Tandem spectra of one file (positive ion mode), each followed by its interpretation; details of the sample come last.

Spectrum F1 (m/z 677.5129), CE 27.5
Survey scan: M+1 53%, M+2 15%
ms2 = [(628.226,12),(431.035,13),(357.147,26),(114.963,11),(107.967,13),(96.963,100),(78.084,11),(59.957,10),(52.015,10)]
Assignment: Ion formula C39H74KO6+; adduct and structure open. Another ion of the same compound would help confirm this. Some main peaks are unassigned, so the spectrum may be mixed. Retention 893 s.

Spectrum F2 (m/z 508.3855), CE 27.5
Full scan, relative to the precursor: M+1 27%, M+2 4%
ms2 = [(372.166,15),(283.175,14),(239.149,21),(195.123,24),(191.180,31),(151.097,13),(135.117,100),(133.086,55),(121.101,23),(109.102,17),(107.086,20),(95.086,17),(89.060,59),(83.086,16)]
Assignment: Likely formula C26H50O8 ([M+NH4]+, ion C26H54NO8+). (p = 0.77). Retention 892 s.
Assigned peaks: 239.149 = C10H23O6+; 195.123 = C8H19O5+; 191.180 = C14H23+; 151.097 = C6H15O4+; 133.086 = C6H13O3+; 109.102 = C8H13+; 107.086 = C8H11+; 95.086 = C7H11+; 89.060 = C4H9O2+; 83.086 = C6H11+

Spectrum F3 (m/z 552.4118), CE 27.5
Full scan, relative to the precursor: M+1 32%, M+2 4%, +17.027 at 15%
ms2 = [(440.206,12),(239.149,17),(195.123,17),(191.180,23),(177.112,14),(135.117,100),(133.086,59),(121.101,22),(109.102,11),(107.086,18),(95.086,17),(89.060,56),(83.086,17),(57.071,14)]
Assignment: Ion formula probably C28H58NO9+. (p = 0.64). Retention 892 s.
Assigned peaks: 195.123 = C8H19O5+; 191.180 = C14H23+; 177.112 = C8H17O4+; 133.086 = C6H13O3+; 109.102 = C8H13+; 107.086 = C8H11+; 95.086 = C7H11+; 89.060 = C4H9O2+; 83.086 = C6H11+; 57.071 = C4H9+

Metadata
Sample origin: Homo sapiens
Instrument: Thermo Q Exactive Orbitrap
Extract: hexane phase (neutral lipids)
Material: adipose tissue
Clinical group: healthy
Run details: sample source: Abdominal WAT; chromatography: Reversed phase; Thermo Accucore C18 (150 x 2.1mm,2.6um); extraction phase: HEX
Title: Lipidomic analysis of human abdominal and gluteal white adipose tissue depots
